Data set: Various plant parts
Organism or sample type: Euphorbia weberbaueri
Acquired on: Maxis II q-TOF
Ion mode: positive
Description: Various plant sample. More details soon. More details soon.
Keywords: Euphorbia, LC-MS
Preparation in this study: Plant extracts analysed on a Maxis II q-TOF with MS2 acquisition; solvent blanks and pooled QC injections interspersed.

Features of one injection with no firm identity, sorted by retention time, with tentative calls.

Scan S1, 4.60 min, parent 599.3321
x 187.111; height 212; annotation C13H15O+
x 255.137; height 303; annotation C17H19O2+
x 269.189; height 288; annotation C19H25O+
x 279.172; height 260
x 281.188; height 295
x 297.183; height 1000
x 298.187; height 236
x 299.199; height 323
x 315.193; height 272
x 357.203; height 558
Assignment: Tentative composition C33H47N2O8+. This ion alone may not settle the call.

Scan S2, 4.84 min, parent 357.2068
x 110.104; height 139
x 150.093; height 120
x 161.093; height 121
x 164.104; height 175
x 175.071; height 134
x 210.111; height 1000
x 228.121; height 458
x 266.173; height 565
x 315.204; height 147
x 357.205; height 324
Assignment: Tentative composition C22H29O4+. A better scan would help confirm this. Much of the strong signal is not assigned to this ion.

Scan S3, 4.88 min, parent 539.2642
x 105.034; height 492; annotation C7H5O+
x 161.096; height 377; annotation C11H13O+
x 269.189; height 306; annotation C19H25O+
x 271.208; height 427; annotation C19H27O+
x 292.156; height 392
x 297.184; height 1000; annotation C20H25O2+
x 298.186; height 310
x 299.200; height 708; annotation C20H27O2+
x 315.193; height 338; annotation C20H27O3+
x 419.222; height 298; annotation C27H31O4+
Assignment: Tentative composition C31H39O8+.
Structure candidates, most likely first: CC(=O)OC1C2C(OC(=O)c3ccccc3)C(C)CC2(OC(C)=O)C(=O)C(C)=CC2C(CCC13CO3)C2(C)C as [M+H]+: 0.17; CC(=O)OC1CC(=O)C(C)(C)C=CC(C)C(=O)C2(OC(C)=O)CC(C)C(OC(=O)c3ccccc3)C2C=C1C as [M+H]+: 0.09; CC(=O)OC1CC(O)C(C)=CC2C(OC(=O)c3ccccc3)C(C)CC2(OC(C)=O)C(=O)C(C)=CC(O)C1(C)C as [M+H-H2O]+: 0.03; none of these: 0.71

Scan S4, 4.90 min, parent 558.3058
x 105.032; height 327; annotation C7H5O+
x 135.118; height 116; annotation C10H15+
x 161.096; height 305; annotation C11H13O+
x 253.195; height 161; annotation C19H25+
x 271.205; height 188; annotation C19H27O+
x 281.189; height 381; annotation C20H25O+
x 297.184; height 282; annotation C20H25O2+
x 299.200; height 1000; annotation C20H27O2+
x 300.202; height 239
x 317.208; height 200; annotation C20H29O3+
Assignment: Ion C31H44NO8+, likely [M+NH4]+ of C31H40O8; structure open.

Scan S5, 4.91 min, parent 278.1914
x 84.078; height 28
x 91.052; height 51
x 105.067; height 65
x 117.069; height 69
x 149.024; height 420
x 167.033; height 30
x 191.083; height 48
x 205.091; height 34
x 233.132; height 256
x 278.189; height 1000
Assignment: The ion is C20H24N+.

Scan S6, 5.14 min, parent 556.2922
x 105.033; height 357; annotation C7H5O+
x 147.080; height 256; annotation C10H11O+
x 161.096; height 982; annotation C11H13O+
x 267.172; height 520; annotation C19H23O+
x 295.168; height 1000; annotation C20H23O2+
x 296.173; height 345
x 297.185; height 750; annotation C20H25O2+
x 299.200; height 541; annotation C20H27O2+
x 313.179; height 384; annotation C20H25O3+
x 315.192; height 244; annotation C20H27O3+
Assignment: Tentative composition C31H42NO8+.

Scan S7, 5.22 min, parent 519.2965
x 107.048; height 222; annotation C7H7O+
x 253.196; height 195; annotation C19H25+
x 271.205; height 390; annotation C19H27O+
x 281.189; height 359; annotation C20H25O+
x 299.200; height 1000; annotation C20H27O2+
x 300.202; height 254
x 317.208; height 293; annotation C20H29O3+
x 371.256; height 155; annotation C24H35O3+
x 399.248; height 235; annotation C25H35O4+
x 459.270; height 180; annotation C27H39O6+ loss of C2H4O2
Assignment: Ion C29H43O8+, likely [M+H]+ of C29H42O8; structure open.

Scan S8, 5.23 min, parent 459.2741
x 83.048; height 248; annotation C5H7O+
x 107.048; height 161; annotation C7H7O+
x 271.204; height 300; annotation C19H27O+
x 281.187; height 171; annotation C20H25O+
x 299.199; height 1000; annotation C20H27O2+
x 300.202; height 227
x 315.179; height 286; annotation C16H27O6+
x 399.250; height 160; annotation C25H35O4+ loss of C2H4O2
x 441.316; height 388
x 459.270; height 154; annotation precursor
Assignment: Ion C27H39O6+, likely [M+H]+ of C27H38O6; structure open.
